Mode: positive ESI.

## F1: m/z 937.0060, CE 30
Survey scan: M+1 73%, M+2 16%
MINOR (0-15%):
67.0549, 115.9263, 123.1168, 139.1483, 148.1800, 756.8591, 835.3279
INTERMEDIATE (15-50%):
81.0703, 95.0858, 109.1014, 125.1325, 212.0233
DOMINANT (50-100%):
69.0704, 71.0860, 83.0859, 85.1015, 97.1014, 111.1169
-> Fragments with one fitting formula: 139.1483 C10H19+, 125.1325 C9H17+, 123.1168 C9H15+, 111.1169 C8H15+, 109.1014 C8H13+, 97.1014 C7H13+, 95.0858 C7H11+, 85.1015 C6H13+, 83.0859 C6H11+, 81.0703 C6H9+, 71.0860 C5H11+, 69.0704 C5H9+. Eluted at 23.3 min.

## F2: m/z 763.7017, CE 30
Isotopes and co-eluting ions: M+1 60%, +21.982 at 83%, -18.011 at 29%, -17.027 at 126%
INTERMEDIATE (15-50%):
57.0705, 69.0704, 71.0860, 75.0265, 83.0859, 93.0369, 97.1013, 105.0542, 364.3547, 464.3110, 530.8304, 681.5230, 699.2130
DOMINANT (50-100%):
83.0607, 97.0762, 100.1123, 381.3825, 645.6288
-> Fragments with one fitting formula: 105.0542 C4H9O3+, 100.1123 C6H14N+, 97.1013 C7H13+, 97.0762 C5H9N2+, 83.0859 C6H11+, 83.0607 C4H7N2+, 71.0860 C5H11+, 69.0704 C5H9+. Eluted at 23.2 min.

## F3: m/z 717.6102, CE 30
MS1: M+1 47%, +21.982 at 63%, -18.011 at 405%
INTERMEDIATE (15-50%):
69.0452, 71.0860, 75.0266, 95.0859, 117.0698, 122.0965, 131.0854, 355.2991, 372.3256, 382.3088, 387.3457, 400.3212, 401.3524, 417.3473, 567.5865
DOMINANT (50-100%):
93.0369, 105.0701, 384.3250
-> Fragments with one fitting formula: 131.0854 C10H11+, 122.0965 C8H12N+, 117.0698 C9H9+, 105.0701 C8H9+, 95.0859 C7H11+, 71.0860 C5H11+, 69.0452 C3H5N2+. Eluted at 23.3 min.

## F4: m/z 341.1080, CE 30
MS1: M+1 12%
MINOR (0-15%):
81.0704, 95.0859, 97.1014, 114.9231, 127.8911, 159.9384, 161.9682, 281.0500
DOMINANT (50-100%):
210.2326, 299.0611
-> Neutral losses: C3H6 to 299.0611. Fragments with one fitting formula: 97.1014 C7H13+, 95.0859 C7H11+, 81.0704 C6H9+. Eluted at 23.2 min.

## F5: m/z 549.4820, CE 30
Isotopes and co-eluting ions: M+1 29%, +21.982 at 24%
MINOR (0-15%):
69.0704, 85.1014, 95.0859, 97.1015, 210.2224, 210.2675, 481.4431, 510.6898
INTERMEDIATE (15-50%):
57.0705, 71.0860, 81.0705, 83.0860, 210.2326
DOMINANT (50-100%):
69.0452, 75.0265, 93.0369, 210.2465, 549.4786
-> Fragments with one fitting formula: 97.1015 C7H13+, 95.0859 C7H11+, 85.1014 C6H13+, 83.0860 C6H11+, 81.0705 C6H9+, 71.0860 C5H11+, 69.0704 C5H9+, 69.0452 C3H5N2+. Eluted at 23.3 min.

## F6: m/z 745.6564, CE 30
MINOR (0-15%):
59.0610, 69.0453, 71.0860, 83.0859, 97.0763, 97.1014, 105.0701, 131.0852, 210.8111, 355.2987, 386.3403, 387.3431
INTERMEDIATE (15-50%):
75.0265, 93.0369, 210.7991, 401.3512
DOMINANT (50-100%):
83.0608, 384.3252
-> Fragments with one fitting formula: 131.0852 C10H11+, 105.0701 C8H9+, 97.1014 C7H13+, 97.0763 C5H9N2+, 83.0859 C6H11+, 83.0608 C4H7N2+, 69.0453 C3H5N2+. Eluted at 23.3 min.

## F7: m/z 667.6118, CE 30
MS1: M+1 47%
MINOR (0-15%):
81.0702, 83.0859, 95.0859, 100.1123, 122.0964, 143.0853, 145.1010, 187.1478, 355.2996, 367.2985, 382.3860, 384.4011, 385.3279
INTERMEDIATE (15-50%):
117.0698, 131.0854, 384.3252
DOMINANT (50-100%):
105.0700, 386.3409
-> Fragments with one fitting formula: 145.1010 C11H13+, 131.0854 C10H11+, 122.0964 C8H12N+, 117.0698 C9H9+, 105.0700 C8H9+, 100.1123 C6H14N+, 95.0859 C7H11+. Eluted at 23.2 min.

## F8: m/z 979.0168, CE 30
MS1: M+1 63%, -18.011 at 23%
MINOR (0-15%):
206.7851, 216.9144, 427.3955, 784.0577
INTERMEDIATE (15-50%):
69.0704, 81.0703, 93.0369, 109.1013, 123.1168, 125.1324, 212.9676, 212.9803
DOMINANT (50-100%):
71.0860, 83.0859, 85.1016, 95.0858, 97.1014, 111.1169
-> Fragments with one fitting formula: 125.1324 C9H17+, 123.1168 C9H15+, 111.1169 C8H15+, 109.1013 C8H13+, 97.1014 C7H13+, 95.0858 C7H11+, 85.1016 C6H13+, 83.0859 C6H11+, 81.0703 C6H9+, 71.0860 C5H11+, 69.0704 C5H9+. Eluted at 23.3 min.

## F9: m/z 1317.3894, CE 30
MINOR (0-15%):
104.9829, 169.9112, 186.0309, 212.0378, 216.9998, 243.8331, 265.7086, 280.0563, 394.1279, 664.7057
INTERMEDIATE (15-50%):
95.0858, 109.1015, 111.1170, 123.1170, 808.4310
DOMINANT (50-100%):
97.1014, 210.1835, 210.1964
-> Fragments with one fitting formula: 123.1170 C9H15+, 111.1170 C8H15+, 109.1015 C8H13+, 97.1014 C7H13+, 95.0858 C7H11+. Eluted at 23.3 min.

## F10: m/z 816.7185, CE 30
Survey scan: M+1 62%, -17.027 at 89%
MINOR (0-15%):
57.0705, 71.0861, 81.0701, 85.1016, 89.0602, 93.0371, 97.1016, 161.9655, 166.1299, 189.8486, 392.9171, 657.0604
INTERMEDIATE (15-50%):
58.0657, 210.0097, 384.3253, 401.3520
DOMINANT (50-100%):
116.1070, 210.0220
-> Fragments with one fitting formula: 116.1070 C6H14NO+, 97.1016 C7H13+, 89.0602 C4H9O2+, 85.1016 C6H13+, 81.0701 C6H9+, 71.0861 C5H11+, 58.0657 C3H8N+. Eluted at 23.2 min.

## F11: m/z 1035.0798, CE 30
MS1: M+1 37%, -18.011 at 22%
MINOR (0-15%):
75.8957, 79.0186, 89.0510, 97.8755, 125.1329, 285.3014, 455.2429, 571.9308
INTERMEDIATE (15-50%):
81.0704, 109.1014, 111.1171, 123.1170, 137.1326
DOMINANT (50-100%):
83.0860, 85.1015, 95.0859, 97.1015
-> Fragments with one fitting formula: 137.1326 C10H17+, 125.1329 C9H17+, 123.1170 C9H15+, 111.1171 C8H15+, 109.1014 C8H13+, 97.1015 C7H13+, 95.0859 C7H11+, 85.1015 C6H13+, 83.0860 C6H11+, 81.0704 C6H9+. Eluted at 23.2 min.

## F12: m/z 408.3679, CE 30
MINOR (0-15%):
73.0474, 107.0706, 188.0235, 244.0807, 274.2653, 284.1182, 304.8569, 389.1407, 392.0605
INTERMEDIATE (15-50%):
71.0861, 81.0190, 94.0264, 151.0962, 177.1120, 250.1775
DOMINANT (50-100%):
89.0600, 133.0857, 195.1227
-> Best ion formula, uncertain: C22H50NO5+. This spectrum alone may not be enough to confirm it. The spectrum may be mixed. Eluted at 23.3 min.
Candidates for C22H46O5 [M+NH4]+, with the chance of each: 2-[2-[2-(2-tetradecoxyethoxy)ethoxy]ethoxy]ethanol, CCCCCCCCCCCCCCOCCOCCOCCOCCO 0.19; none of these 0.81
Fragment ions: 274.2653 C20H34+•; 195.1227 C8H19O5+; 151.0962 C6H15O4+; 107.0706 C4H11O3+; 81.0190 CH5O4+; 71.0861 C5H11+

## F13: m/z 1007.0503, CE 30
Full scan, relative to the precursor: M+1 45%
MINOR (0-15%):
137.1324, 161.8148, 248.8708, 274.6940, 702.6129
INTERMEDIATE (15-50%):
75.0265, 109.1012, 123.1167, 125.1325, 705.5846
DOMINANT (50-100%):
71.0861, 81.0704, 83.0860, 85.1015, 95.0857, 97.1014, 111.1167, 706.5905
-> Fragments with one fitting formula: 137.1324 C10H17+, 125.1325 C9H17+, 123.1167 C9H15+, 111.1167 C8H15+, 109.1012 C8H13+, 97.1014 C7H13+, 95.0857 C7H11+, 85.1015 C6H13+, 83.0860 C6H11+, 81.0704 C6H9+, 71.0861 C5H11+. Eluted at 23.3 min.

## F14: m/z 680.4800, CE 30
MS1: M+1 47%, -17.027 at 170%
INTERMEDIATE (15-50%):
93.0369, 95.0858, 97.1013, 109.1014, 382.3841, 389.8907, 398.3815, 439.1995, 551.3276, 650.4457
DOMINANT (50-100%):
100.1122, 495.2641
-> Best ion formula, uncertain: C42H67NO4P+. Another ion of the same compound would help confirm this. Eluted at 23.3 min.

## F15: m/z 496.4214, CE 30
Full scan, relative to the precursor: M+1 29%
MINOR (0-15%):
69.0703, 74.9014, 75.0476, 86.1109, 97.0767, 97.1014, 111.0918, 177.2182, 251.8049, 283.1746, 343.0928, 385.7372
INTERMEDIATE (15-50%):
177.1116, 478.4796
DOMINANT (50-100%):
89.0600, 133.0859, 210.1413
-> Fragments with one fitting formula: 133.0859 C6H13O3+, 111.0918 C6H11N2+, 97.1014 C7H13+, 89.0600 C4H9O2+, 69.0703 C5H9+. Eluted at 23.1 min.

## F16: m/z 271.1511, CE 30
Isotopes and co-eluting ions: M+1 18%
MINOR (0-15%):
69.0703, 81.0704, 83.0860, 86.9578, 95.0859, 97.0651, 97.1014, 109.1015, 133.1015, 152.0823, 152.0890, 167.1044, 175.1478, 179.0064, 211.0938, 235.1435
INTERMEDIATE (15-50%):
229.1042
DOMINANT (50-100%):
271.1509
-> Best ion formula, uncertain: C10H19N6O3+. This spectrum alone may not be enough to confirm it. Eluted at 23.3 min.
Fragment ions: 271.1509 precursor; 229.1042 C7H13N6O3+; 211.0938 C7H11N6O2+; 167.1044 C6H11N6+; 152.0823 C7H10N3O+; 97.0651 C6H9O+; 83.0860 C6H11+; 81.0704 C6H9+; 69.0703 C5H9+

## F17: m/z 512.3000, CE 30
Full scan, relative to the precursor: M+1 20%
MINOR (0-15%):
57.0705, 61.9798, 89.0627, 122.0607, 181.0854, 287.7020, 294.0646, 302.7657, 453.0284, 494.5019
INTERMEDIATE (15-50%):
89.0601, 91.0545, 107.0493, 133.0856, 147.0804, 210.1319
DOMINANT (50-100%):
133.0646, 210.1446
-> Fragments with one fitting formula: 133.0856 C6H13O3+, 133.0646 C9H9O+, 122.0607 C7H8NO+, 107.0493 C7H7O+, 91.0545 C7H7+, 89.0601 C4H9O2+. Eluted at 23.3 min.

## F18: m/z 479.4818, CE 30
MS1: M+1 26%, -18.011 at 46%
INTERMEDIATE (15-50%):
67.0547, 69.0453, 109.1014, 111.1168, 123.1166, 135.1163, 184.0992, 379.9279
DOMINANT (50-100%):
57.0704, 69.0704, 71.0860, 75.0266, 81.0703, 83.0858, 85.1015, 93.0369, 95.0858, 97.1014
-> Best ion formula, uncertain: C32H63O2+. Eluted at 23.3 min.
Fragment ions: 135.1163 C10H15+; 123.1166 C9H15+; 111.1168 C8H15+; 109.1014 C8H13+; 97.1014 C7H13+; 95.0858 C7H11+; 85.1015 C6H13+; 83.0858 C6H11+; 81.0703 C6H9+; 71.0860 C5H11+; 69.0704 C5H9+; 67.0547 C5H7+; 57.0704 C4H9+

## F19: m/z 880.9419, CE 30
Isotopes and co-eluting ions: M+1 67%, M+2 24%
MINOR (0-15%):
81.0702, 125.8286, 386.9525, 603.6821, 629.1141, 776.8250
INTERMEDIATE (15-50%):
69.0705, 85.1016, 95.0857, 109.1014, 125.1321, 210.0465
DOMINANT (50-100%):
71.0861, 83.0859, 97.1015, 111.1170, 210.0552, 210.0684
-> Fragments with one fitting formula: 111.1170 C8H15+, 109.1014 C8H13+, 97.1015 C7H13+, 95.0857 C7H11+, 85.1016 C6H13+, 83.0859 C6H11+, 81.0702 C6H9+, 71.0861 C5H11+. Eluted at 23.3 min.

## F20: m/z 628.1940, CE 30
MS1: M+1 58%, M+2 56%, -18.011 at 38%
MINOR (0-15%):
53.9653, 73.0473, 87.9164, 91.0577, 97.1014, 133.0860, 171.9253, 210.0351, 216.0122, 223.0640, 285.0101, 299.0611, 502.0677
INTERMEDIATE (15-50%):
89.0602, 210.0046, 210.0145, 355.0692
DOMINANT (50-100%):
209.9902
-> Fragments with one fitting formula: 133.0860 C6H13O3+, 97.1014 C7H13+, 89.0602 C4H9O2+. Eluted at 23.2 min.

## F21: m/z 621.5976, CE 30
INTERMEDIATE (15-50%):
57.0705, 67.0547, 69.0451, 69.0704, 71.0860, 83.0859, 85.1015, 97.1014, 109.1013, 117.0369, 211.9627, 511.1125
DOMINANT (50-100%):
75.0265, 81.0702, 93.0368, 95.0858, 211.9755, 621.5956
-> Fragments with one fitting formula: 109.1013 C8H13+, 97.1014 C7H13+, 95.0858 C7H11+, 85.1015 C6H13+, 83.0859 C6H11+, 81.0702 C6H9+, 71.0860 C5H11+, 69.0704 C5H9+, 69.0451 C3H5N2+, 67.0547 C5H7+. The spectrum may be mixed. Eluted at 23.3 min.

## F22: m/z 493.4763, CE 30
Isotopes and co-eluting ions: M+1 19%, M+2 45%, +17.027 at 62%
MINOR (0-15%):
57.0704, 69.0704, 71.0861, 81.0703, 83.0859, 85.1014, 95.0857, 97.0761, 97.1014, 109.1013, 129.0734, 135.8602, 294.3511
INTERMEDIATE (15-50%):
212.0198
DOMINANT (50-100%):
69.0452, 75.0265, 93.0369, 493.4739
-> Fragments with one fitting formula: 109.1013 C8H13+, 97.1014 C7H13+, 97.0761 C5H9N2+, 95.0857 C7H11+, 85.1014 C6H13+, 83.0859 C6H11+, 81.0703 C6H9+, 71.0861 C5H11+, 69.0704 C5H9+, 69.0452 C3H5N2+, 57.0704 C4H9+. Eluted at 23.1 min.

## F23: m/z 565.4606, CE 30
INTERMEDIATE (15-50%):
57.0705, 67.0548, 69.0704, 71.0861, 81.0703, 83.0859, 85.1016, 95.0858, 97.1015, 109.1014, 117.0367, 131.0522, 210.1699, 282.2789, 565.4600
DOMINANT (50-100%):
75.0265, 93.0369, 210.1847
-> Fragments with one fitting formula: 109.1014 C8H13+, 97.1015 C7H13+, 95.0858 C7H11+, 85.1016 C6H13+, 83.0859 C6H11+, 81.0703 C6H9+, 71.0861 C5H11+, 69.0704 C5H9+. The spectrum may be mixed. Eluted at 23.3 min.

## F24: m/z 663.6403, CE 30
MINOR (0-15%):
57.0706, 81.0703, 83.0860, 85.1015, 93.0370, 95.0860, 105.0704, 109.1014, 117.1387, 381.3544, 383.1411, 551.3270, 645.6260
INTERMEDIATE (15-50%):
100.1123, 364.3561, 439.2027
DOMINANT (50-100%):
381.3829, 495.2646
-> Fragments with one fitting formula: 100.1123 C6H14N+, 83.0860 C6H11+. The spectrum may be mixed. Eluted at 23.2 min.

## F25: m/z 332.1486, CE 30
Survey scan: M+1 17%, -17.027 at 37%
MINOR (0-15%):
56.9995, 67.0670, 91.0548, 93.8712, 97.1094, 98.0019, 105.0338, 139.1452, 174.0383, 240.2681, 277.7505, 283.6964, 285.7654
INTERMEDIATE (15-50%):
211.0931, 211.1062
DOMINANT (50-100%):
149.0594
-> Best ion formula, uncertain: C18H22NO5+. Eluted at 23.3 min.
Candidates for C18H18O5 [M+NH4]+, with the chance of each: Diethylene glycol dibenzoate, O=C(OCCOCCOC(=O)c1ccccc1)c1ccccc1 0.30; none of these 0.70
Fragment ions: 149.0594 C9H9O2+; 105.0338 C7H5O+; 91.0548 C7H7+

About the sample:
Mass spectrometer: Thermo Q Exactive HF-X Orbitrap
Run details: method: reversed phase C30, polarity switching; run type: pooled QC; chromatography: Reversed phase; Thermo Accucore C30 (150 x 2.1 mm, 2.6 µm); material: Blood (plasma); sec fraction: QC Pool
Dataset: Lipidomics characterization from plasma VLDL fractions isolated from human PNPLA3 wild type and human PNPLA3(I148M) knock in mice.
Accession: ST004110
